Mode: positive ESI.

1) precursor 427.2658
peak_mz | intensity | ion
59.050 | 5 | C3H7O+
61.936 | 6 | 
69.913 | 5 | 
71.049 | 7 | C4H7O+
81.034 | 7 | C5H5O+
83.049 | 7 | C5H7O+
91.888 | 8 | 
95.049 | 9 | C6H7O+
95.085 | 7 | C7H11+
99.044 | 13 | C5H7O2+
107.086 | 7 | C8H11+
109.065 | 8 | C7H9O+
121.101 | 11 | C9H13+
123.081 | 9 | C8H11O+
125.096 | 12 | C8H13O+
130.126 | 7 | 
136.076 | 7 | 
139.112 | 9 | C9H15O+
151.076 | 7 | C9H11O2+
159.117 | 8 | C12H15+
159.186 | 6 | 
180.102 | 8 | 
181.123 | 6 | C11H17O2+
183.102 | 8 | C10H15O3+
185.795 | 7 | 
186.083 | 7 | 
189.128 | 7 | C13H17O+
209.117 | 9 | C12H17O3+
221.984 | 7 | 
227.128 | 8 | C12H19O4+
240.060 | 6 | 
274.905 | 7 | 
275.163 | 8 | 
302.336 | 7 | 
427.267 | 100 | C21H40NaO7+ precursor
Assignment: Ion C21H40NaO7+, likely [M+Na]+ of C21H40O7; structure open. This ion alone may not settle the call. tR 3.9 min.

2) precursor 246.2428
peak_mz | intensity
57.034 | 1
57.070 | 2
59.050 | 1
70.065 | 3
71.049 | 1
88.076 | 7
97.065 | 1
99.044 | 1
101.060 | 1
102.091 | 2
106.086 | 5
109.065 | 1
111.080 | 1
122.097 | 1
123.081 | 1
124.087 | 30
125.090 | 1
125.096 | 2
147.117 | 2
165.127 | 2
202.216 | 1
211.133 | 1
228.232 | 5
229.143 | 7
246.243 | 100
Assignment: Ion formula C14H32NO2+; adduct and structure open. tR 3.7 min.

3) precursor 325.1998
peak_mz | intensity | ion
57.070 | 10 | C4H9+
59.050 | 21 | C3H7O+
71.049 | 18 | C4H7O+
71.086 | 9 | C5H11+
81.070 | 20 | C6H9+
83.049 | 18 | C5H7O+
88.076 | 75 | 
93.070 | 16 | C7H9+
95.049 | 9 | C6H7O+
95.086 | 19 | C7H11+
97.065 | 12 | C6H9O+
99.044 | 31 | C5H7O2+
99.080 | 15 | C6H11O+
101.060 | 9 | C5H9O2+
105.034 | 15 | C7H5O+
107.086 | 23 | C8H11+
109.065 | 14 | C7H9O+
109.101 | 16 | C8H13+
111.081 | 10 | C7H11O+
121.101 | 10 | C9H13+
123.081 | 22 | C8H11O+
125.096 | 13 | C8H13O+
131.086 | 12 | C10H11+
133.101 | 11 | C10H13+
135.021 | 21 | 
145.102 | 13 | C11H13+
149.060 | 91 | C9H9O2+
151.112 | 14 | C10H15O+
159.065 | 13 | C7H11O4+
165.091 | 14 | C10H13O2+
166.123 | 20 | 
273.185 | 12 | 
289.180 | 19 | 
291.195 | 24 | 
307.190 | 11 | 
325.199 | 100 | C16H30NaO5+ precursor
Assignment: Ion C16H30NaO5+, likely [M+Na]+ of C16H30O5; structure open. This ion alone may not settle the call. tR 3.9 min.

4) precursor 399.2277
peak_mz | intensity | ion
99.044 | 4 | 
107.049 | 34 | C7H7O+
108.081 | 18 | C7H10N+
126.092 | 4 | C7H12NO+
149.060 | 8 | C9H9O2+
150.091 | 16 | C9H12NO+
168.102 | 100 | C9H14NO2+
169.105 | 10 | 
180.102 | 9 | C10H14NO2+
274.144 | 15 | C16H20NO3+
275.147 | 3 | 
275.175 | 17 | C16H23N2O2+
293.186 | 44 | C16H25N2O3+
294.189 | 7 | 
Assignment: Ion C23H31N2O4+, likely [M+H]+ of C23H30N2O4; structure open. tR 3.8 min.

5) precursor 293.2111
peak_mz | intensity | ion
67.055 | 31 | C5H7+
69.070 | 14 | C5H9+
81.070 | 39 | C6H9+
83.086 | 14 | C6H11+
90.977 | 31 | 
93.070 | 26 | C7H9+
95.049 | 14 | C6H7O+
95.086 | 37 | C7H11+
97.065 | 14 | C6H9O+
99.044 | 27 | C5H7O2+
99.080 | 20 | C6H11O+
107.086 | 22 | C8H11+
108.081 | 44 | 
109.065 | 15 | C7H9O+
109.101 | 17 | C8H13+
111.081 | 19 | C7H11O+
119.086 | 28 | C9H11+
121.101 | 26 | C9H13+
123.081 | 30 | C8H11O+
125.096 | 17 | C8H13O+
131.086 | 14 | C10H11+
133.101 | 23 | C10H13+
135.081 | 19 | C9H11O+
135.117 | 21 | C10H15+
137.096 | 25 | C9H13O+
149.096 | 20 | C10H13O+
151.112 | 19 | C10H15O+
155.107 | 14 | C9H15O2+
159.117 | 14 | C12H15+
165.091 | 25 | C10H13O2+
168.102 | 100 | 
171.117 | 14 | 
171.138 | 47 | C10H19O2+
183.102 | 22 | C10H15O3+
275.201 | 16 | C18H27O2+ (loss of H2O)
293.211 | 20 | C18H29O3+ precursor
Assignment: Ion formula C18H29O3+; adduct and structure open. tR 3.9 min.

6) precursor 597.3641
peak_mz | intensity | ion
126.092 | 3 | 
138.092 | 4 | C8H12NO+
166.086 | 8 | C9H12NO2+
168.102 | 12 | C9H14NO2+
180.102 | 100 | C10H14NO2+
181.105 | 9 | 
245.165 | 4 | 
287.175 | 5 | C17H23N2O2+
288.159 | 5 | C17H22NO3+
305.186 | 25 | C17H25N2O3+
306.190 | 4 | 
430.270 | 17 | C24H36N3O4+
431.273 | 5 | 
Assignment: Tentatively Stercobilinogen, CCC1C(=O)NC(Cc2[nH]c(Cc3[nH]c(CC4NC(=O)C(C)C4CC)c(C)c3CCC(=O)O)c(CCC(=O)O)c2C)C1C (C33H48N4O6, [M+H]+). Likely class: Tetrapyrroles and derivatives. tR 4.0 min.
Ranked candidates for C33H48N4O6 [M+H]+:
  Stercobilinogen, CCC1C(=O)NC(Cc2[nH]c(Cc3[nH]c(CC4NC(=O)C(C)C4CC)c(C)c3CCC(=O)O)c(CCC(=O)O)c2C)C1C, p=0.60
  not listed, p=0.40

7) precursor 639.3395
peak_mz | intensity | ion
168.066 | 6 | C8H10NO3+
180.102 | 100 | C10H14NO2+
181.105 | 10 | 
347.160 | 26 | C18H23N2O5+
348.164 | 5 | 
Assignment: Ion C34H47N4O8+, likely [M+H]+ of C34H46N4O8; structure open. Likely class: Tetrapyrroles and derivatives. tR 3.9 min.

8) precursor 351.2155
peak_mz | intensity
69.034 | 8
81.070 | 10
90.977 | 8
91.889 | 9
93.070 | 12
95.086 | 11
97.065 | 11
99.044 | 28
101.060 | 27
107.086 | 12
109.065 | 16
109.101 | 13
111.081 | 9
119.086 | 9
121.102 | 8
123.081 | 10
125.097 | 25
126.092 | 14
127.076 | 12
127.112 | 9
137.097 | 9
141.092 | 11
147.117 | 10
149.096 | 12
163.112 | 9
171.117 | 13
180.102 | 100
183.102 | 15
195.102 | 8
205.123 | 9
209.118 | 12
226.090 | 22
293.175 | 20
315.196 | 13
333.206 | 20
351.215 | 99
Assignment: Neutral losses: H2O to 333.206. Small ions: 171.117 C13H15+, 163.112 C11H15O+, 149.096 C10H13O+, 147.117 C11H15+, 141.092 C8H13O2+, 137.097 C9H13O+, 127.112 C8H15O+, 127.076 C7H11O2+, 126.092 C7H12NO+, 125.097 C8H13O+, 123.081 C8H11O+, 121.102 C9H13+, 119.086 C9H11+, 111.081 C7H11O+, 109.101 C8H13+, 109.065 C7H9O+, 107.086 C8H11+, 101.060 C5H9O2+, 99.044 C5H7O2+, 97.065 C6H9O+, 95.086 C7H11+, 93.070 C7H9+, 81.070 C6H9+, 69.034 C4H5O+. tR 3.8 min.

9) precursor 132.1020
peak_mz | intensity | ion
69.070 | 4 | 
72.081 | 3 | 
79.018 | 4 | 
86.096 | 100 | C5H12N+ (loss of CH2O2)
87.100 | 7 | 
88.004 | 14 | 
88.024 | 10 | 
89.002 | 7 | 
91.054 | 6 | 
97.010 | 5 | 
97.028 | 3 | 
99.003 | 5 | 
105.070 | 7 | 
113.964 | 4 | 
115.965 | 5 | 
122.019 | 13 | 
132.102 | 6 | C6H14NO2+ precursor
Assignment: Tentatively Leucine, CC(C)CC(N)C(=O)O or a related isomer (C6H13NO2, [M+H]+). Likely class: Carboxylic acids and derivatives. tR 3.9 min.
Ranked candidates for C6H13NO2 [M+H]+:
  Leucine, CC(C)CC(N)C(=O)O, p=0.66
  Isoleucine, CCC(C)C(N)C(=O)O, p=0.08
  not listed, p=0.26

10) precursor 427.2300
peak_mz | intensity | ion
55.018 | 3 | C3H3O+
59.050 | 16 | C3H7O+
71.049 | 4 | C4H7O+
81.070 | 5 | C6H9+
83.049 | 3 | C5H7O+
90.977 | 3 | 
93.070 | 3 | C7H9+
95.086 | 4 | C7H11+
97.065 | 2 | C6H9O+
99.044 | 5 | C5H7O2+
107.086 | 4 | C8H11+
109.065 | 4 | C7H9O+
109.101 | 3 | C8H13+
119.086 | 2 | C9H11+
121.101 | 5 | C9H13+
123.081 | 6 | C8H11O+
125.096 | 7 | C8H13O+
127.112 | 4 | C8H15O+
137.097 | 3 | C9H13O+
145.101 | 3 | C11H13+
147.117 | 3 | C11H15+
149.096 | 4 | C10H13O+
155.107 | 3 | C9H15O2+
157.086 | 3 | C8H13O3+
163.112 | 3 | C11H15O+
165.091 | 3 | C10H13O2+
167.107 | 3 | C10H15O2+
173.097 | 2 | C12H13O+
180.102 | 3 | 
199.149 | 2 | C15H19+
211.095 | 6 | C9H16NaO4+
223.133 | 3 | C13H19O3+
227.128 | 3 | C12H19O4+
245.049 | 2 | 
305.184 | 2 | 
427.230 | 100 | C20H36NaO8+ precursor
Assignment: Ion C20H36NaO8+, likely [M+Na]+ of C20H36O8; structure open. tR 3.9 min.

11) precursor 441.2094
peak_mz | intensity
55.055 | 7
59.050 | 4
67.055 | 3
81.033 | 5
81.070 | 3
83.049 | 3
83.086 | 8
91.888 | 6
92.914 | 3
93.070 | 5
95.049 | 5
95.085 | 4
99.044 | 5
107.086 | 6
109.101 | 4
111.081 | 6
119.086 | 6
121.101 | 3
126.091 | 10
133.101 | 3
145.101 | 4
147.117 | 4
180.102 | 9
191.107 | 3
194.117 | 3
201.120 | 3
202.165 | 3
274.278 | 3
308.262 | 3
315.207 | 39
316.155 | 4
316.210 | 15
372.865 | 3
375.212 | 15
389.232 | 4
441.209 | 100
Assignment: Best ion formula, uncertain: C20H34NaO9+. This scan alone may not settle the call. tR 3.9 min.

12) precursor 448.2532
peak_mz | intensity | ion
55.055 | 7 | C4H7+
59.050 | 4 | C3H7O+
67.055 | 8 | C5H7+
79.054 | 6 | C6H7+
81.034 | 23 | C5H5O+
81.070 | 14 | C6H9+
82.073 | 3 | 
83.086 | 7 | C6H11+
91.888 | 4 | 
95.085 | 20 | C7H11+
97.101 | 20 | C7H13+
99.044 | 6 | C5H7O2+
105.070 | 6 | C8H9+
107.086 | 9 | C8H11+
109.065 | 3 | 
109.101 | 5 | C8H13+
111.044 | 3 | 
111.080 | 4 | 
123.081 | 42 | C8H11O+
124.084 | 4 | 
125.096 | 38 | C8H13O+
139.076 | 3 | 
141.091 | 13 | C8H13O2+
151.075 | 10 | C9H11O2+
153.091 | 4 | C9H13O2+
163.039 | 8 | C9H7O3+
169.086 | 7 | C9H13O3+
171.102 | 9 | C9H15O3+
187.097 | 10 | C9H15O4+
189.112 | 21 | C9H17O4+
227.128 | 100 | C12H19O4+
228.131 | 10 | 
243.122 | 13 | C12H19O5+
245.138 | 18 | C12H21O5+
413.217 | 26 | C21H33O8+ (loss of H2O + NH3)
414.220 | 7 | 
Assignment: Best ion formula, uncertain: C21H38NO9+. tR 3.9 min.

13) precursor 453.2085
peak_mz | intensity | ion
72.992 | 4 | C2HO3+
79.055 | 4 | C6H7+
80.099 | 4 | 
81.070 | 7 | C6H9+
89.060 | 5 | C4H9O2+
95.049 | 8 | C6H7O+
95.085 | 7 | C7H11+
99.081 | 7 | C6H11O+
107.085 | 5 | C8H11+
135.081 | 4 | C9H11O+
147.081 | 8 | C10H11O+
148.076 | 6 | 
163.076 | 6 | C10H11O2+
167.061 | 5 | 
180.102 | 14 | 
196.005 | 4 | 
209.079 | 23 | C9H14NaO4+
257.116 | 5 | 
265.105 | 6 | C12H18NaO5+
303.070 | 5 | C12H15O9+
387.840 | 5 | 
453.210 | 100 | C21H34NaO9+ precursor
Assignment: Best ion formula, uncertain: C21H34NaO9+. This scan alone may not settle the call. tR 3.9 min.

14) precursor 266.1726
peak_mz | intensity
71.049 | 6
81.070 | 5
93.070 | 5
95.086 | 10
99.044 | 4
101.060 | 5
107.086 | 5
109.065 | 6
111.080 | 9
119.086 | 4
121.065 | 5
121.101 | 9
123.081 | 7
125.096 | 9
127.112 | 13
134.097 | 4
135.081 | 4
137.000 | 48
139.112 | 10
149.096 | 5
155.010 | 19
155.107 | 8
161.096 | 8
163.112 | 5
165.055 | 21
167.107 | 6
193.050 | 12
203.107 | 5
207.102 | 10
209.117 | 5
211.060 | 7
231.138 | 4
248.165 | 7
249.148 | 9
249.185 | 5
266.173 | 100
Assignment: Small ions: 155.107 C9H15O2+, 139.112 C9H15O+, 127.112 C8H15O+, 125.096 C8H13O+, 111.080 C7H11O+, 101.060 C5H9O2+, 99.044 C5H7O2+, 95.086 C7H11+, 81.070 C6H9+, 71.049 C4H7O+. tR 3.8 min.

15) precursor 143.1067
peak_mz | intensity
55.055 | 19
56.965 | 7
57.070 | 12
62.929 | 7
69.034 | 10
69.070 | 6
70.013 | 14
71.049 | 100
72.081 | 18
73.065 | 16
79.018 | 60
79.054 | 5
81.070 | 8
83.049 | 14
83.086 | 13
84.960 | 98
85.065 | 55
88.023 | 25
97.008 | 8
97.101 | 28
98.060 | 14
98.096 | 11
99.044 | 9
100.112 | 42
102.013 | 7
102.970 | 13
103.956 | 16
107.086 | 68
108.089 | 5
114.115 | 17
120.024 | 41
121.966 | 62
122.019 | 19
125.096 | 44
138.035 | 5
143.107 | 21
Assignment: Best ion formula, uncertain: C8H15O2+. Some main peaks are unassigned, so the spectrum may be mixed. tR 3.8 min.
